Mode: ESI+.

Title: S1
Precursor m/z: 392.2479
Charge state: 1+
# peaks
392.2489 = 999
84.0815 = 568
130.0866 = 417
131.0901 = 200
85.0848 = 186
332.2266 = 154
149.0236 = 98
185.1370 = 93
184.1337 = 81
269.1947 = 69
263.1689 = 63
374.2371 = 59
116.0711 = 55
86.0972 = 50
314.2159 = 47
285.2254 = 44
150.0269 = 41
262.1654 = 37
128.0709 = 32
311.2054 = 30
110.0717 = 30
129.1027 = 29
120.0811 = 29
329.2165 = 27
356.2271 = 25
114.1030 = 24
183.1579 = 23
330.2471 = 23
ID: Mass differences fit H2O to 374.2371, C2H4O2 to 332.2266. Low-mass fragments fit 130.0866 C6H12NO2+, 129.1027 C6H13N2O+, 128.0709 C6H10NO2+, 120.0811 C8H10N+, 116.0711 C5H10NO2+, 86.0972 C5H12N+, 84.0815 C5H10N+. Retention 2.9 min.

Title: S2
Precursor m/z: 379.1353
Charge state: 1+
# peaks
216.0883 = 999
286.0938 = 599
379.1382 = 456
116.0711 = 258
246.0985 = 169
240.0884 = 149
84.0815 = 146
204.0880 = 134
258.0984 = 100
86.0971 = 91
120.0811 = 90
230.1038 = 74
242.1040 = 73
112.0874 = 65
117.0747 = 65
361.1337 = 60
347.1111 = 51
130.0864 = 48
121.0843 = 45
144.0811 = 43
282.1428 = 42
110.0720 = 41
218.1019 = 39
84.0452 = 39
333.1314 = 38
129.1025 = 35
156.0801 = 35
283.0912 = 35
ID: Likely formula C15H18N6O6 ([M+H]+, ion C15H19N6O6+). Retention 2.9 min.
Assigned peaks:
- 379.1382 = C15H19N6O6+ (precursor)
- 347.1111 = C14H15N6O5+ (loss of CH4O)
- 286.0938 = C13H12N5O3+ (loss of C2H7NO3)
- 144.0811 = C10H10N+
- 130.0864 = C6H12NO2+
- 120.0811 = C8H10N+
- 116.0711 = C5H10NO2+
- 112.0874 = C5H10N3+
- 110.0720 = C5H8N3+
- 86.0971 = C5H12N+
- 84.0815 = C5H10N+
Possible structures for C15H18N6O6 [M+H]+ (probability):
- COC(=O)NC(C(=O)O)C(O)Cc1c(C)nc2n(C)c3nc[nH]c3c(=O)n12 (in silico) 0.22
- something else 0.78

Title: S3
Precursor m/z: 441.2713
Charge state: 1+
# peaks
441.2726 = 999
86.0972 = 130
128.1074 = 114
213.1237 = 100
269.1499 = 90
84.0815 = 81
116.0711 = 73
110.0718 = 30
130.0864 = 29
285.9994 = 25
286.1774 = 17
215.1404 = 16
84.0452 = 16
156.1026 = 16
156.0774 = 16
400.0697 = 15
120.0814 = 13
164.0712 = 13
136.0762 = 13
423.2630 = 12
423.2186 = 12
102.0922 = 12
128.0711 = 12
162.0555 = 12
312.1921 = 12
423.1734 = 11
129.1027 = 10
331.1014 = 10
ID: Ion formula probably C21H37N4O6+. Another ion of the same compound would help confirm this. Retention 2.9 min.
Assigned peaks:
- 441.2726 = C21H37N4O6+ (precursor)
- 423.2630 = C21H35N4O5+ (loss of H2O)
- 312.1921 = C15H26N3O4+ (loss of C6H11NO2)
- 286.1774 = C13H24N3O4+ (loss of C8H13NO2)
- 269.1499 = C13H21N2O4+ (loss of C8H16N2O2)
- 215.1404 = C10H19N2O3+
- 213.1237 = C10H17N2O3+
- 164.0712 = C9H10NO2+
- 162.0555 = C9H8NO2+
- 156.1026 = C8H14NO2+
- 156.0774 = C6H10N3O2+
- 136.0762 = C8H10NO+
- 130.0864 = C6H12NO2+
- 129.1027 = C6H13N2O+
- 128.1074 = C7H14NO+
- 128.0711 = C6H10NO2+
- 120.0814 = C8H10N+
- 116.0711 = C5H10NO2+
- 110.0718 = C5H8N3+
- 102.0922 = C5H12NO+
- 86.0972 = C5H12N+
- 84.0815 = C5H10N+
- 84.0452 = C4H6NO+

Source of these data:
Source: Mus musculus
MS platform: Q Exactive
Study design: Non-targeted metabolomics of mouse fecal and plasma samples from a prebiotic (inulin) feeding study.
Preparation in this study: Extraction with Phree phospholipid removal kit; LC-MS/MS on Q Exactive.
Material: feces
Extract: Phree phospholipid removal kit
Treatment: inulin prebiotic
Project: Plasma and Fecal Samples
